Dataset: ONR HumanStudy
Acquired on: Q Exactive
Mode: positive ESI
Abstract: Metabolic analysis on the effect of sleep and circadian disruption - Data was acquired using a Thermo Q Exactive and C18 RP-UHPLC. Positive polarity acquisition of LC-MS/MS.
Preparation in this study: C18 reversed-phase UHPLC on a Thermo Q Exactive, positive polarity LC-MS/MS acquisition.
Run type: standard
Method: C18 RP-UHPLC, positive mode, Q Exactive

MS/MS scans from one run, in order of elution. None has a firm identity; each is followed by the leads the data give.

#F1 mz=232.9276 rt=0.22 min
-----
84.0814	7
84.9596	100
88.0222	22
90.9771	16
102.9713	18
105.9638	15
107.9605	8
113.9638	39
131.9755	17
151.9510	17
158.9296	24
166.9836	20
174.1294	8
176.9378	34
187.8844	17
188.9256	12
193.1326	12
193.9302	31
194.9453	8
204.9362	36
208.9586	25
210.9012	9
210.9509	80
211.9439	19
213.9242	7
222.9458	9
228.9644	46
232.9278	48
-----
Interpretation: Likely inorganic or metal-containing ion.

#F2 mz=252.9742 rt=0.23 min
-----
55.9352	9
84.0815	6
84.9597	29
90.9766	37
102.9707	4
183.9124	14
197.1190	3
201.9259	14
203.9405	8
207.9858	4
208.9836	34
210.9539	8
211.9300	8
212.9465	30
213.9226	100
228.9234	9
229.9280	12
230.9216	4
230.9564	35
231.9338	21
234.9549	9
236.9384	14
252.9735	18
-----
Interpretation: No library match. Formula: undetermined. Losses from the precursor: CO2 to 208.9836.

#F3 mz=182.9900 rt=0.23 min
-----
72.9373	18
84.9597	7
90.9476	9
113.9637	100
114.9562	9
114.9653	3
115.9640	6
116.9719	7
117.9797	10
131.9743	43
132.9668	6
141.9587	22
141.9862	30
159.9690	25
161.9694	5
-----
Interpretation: Likely inorganic or metal-containing ion.

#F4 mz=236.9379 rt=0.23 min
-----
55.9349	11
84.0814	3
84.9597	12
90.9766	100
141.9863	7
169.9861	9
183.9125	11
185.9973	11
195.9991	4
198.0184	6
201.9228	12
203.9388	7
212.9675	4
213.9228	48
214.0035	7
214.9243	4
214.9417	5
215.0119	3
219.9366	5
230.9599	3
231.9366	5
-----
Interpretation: Likely inorganic or metal-containing ion.

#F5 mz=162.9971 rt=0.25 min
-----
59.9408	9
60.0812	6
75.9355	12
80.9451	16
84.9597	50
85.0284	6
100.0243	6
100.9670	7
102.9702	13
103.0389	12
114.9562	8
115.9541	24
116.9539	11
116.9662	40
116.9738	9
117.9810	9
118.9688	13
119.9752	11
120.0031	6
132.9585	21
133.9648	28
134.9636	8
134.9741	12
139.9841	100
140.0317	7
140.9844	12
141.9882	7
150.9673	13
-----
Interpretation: Likely inorganic or metal-containing ion. A better scan would help confirm this.

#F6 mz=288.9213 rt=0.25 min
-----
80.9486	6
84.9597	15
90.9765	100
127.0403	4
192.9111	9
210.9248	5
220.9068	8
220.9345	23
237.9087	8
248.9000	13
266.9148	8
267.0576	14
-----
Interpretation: Likely inorganic or metal-containing ion.

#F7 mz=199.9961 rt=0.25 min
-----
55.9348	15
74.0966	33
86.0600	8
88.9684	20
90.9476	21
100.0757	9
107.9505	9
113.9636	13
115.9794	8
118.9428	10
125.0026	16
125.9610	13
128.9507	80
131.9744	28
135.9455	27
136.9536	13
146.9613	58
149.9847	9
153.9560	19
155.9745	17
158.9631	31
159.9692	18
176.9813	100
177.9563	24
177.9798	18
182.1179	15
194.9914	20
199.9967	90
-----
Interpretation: Likely inorganic or metal-containing ion.

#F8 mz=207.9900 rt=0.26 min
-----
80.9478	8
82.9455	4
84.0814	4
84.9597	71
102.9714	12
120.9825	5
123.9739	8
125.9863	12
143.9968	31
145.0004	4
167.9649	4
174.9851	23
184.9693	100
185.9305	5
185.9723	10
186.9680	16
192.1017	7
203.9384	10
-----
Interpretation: Likely inorganic or metal-containing ion.

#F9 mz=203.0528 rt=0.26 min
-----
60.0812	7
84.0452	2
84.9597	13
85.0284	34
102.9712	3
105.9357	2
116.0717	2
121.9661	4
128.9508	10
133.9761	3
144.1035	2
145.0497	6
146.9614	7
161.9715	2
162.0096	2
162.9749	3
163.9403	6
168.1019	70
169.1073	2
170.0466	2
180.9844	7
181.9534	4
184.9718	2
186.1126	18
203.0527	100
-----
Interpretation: Tentative composition C6H12NaO6+. A better scan would help confirm this.

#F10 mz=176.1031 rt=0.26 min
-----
55.9348	6
70.0654	50 "C4H8N+"
84.9597	5
88.0216	5
88.9684	6
97.0076	16
106.9919	30
113.0709	58 "C5H9N2O+ (loss of CH5NO2)"
113.9638	9
114.0550	11 "C5H8NO2+ (loss of CH6N2O)"
114.0742	5
115.0866	19 "C5H11N2O+ (loss of CH3NO2)"
116.0706	11 "C5H10NO2+ (*CCCC(N)C(=O)O)"
118.0861	5 "C5H12NO2+ (*CCCC(N)C(=O)O)"
125.0026	77
125.9611	5
128.9508	25
131.9745	11
135.9264	5
135.9454	9
146.9614	19
152.9384	14
153.9368	18
153.9555	8
154.9350	4
158.0027	22
159.0763	100 "C6H11N2O3+ (loss of NH3)"
160.0803	10
-----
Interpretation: [M+H]+ of C6H13N3O3, probably Citrulline, NC(=O)NCCCC(N)C(=O)O. Class: Carboxylic acids and derivatives. A better scan would help confirm this.
Candidates for C6H13N3O3 [M+H]+, with the chance of each: Citrulline, NC(=O)NCCCC(N)C(=O)O 83%; not listed 17%

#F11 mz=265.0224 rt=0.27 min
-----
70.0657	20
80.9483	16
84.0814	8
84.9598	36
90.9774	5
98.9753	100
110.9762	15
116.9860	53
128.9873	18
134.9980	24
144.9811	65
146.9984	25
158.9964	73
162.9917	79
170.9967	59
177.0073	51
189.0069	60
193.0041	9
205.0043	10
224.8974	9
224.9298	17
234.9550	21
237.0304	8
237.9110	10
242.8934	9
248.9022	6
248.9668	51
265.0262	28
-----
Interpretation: Probably not a sample metabolite as such: calcium adduct ion, CaC7H13O8+.

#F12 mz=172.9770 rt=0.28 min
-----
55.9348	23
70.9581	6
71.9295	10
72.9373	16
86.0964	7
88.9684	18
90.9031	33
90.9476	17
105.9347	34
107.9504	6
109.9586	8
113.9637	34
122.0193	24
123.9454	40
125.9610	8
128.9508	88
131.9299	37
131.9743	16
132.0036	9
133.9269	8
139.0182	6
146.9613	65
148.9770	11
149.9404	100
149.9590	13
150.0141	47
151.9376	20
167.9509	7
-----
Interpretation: Likely inorganic or metal-containing ion.

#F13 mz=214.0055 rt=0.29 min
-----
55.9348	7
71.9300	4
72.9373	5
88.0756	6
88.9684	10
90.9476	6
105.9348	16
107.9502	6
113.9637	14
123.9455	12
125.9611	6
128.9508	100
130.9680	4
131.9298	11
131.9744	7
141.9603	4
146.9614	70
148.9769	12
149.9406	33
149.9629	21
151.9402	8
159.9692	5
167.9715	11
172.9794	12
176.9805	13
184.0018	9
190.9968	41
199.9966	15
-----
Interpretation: Likely inorganic or metal-containing ion.

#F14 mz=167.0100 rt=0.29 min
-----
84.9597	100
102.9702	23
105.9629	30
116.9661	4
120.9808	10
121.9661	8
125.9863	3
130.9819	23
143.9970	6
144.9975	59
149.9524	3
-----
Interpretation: Likely inorganic or metal-containing ion.

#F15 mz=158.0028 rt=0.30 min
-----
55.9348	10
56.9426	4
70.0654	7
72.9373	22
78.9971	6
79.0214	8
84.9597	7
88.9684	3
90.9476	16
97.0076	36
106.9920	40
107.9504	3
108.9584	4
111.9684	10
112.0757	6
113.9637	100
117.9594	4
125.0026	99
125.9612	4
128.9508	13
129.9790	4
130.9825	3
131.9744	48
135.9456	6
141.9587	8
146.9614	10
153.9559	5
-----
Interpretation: Likely inorganic or metal-containing ion.

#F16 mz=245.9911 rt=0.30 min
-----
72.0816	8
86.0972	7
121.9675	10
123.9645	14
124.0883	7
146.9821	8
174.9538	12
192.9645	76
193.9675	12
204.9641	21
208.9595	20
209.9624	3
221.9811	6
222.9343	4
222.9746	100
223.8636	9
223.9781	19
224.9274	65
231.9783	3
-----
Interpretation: Likely inorganic or metal-containing ion.

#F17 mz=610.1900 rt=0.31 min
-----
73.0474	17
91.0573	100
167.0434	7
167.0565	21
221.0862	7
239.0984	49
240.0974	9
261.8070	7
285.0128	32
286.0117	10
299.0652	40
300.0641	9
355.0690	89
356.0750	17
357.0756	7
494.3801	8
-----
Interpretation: Likely siloxane background ion.

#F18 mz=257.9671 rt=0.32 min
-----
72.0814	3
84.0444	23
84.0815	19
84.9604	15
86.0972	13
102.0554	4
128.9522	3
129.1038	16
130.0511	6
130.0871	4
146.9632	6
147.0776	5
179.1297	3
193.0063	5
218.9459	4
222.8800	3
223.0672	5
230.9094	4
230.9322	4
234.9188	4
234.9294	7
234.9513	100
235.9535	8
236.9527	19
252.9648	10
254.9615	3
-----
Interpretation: Likely inorganic or metal-containing ion. A better scan would help confirm this.

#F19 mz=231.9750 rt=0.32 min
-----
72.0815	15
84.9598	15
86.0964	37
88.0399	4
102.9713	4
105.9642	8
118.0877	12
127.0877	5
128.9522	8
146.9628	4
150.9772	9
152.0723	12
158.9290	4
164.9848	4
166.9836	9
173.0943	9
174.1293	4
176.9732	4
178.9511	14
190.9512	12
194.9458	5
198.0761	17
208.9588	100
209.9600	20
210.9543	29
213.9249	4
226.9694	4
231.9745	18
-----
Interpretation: Likely inorganic or metal-containing ion.
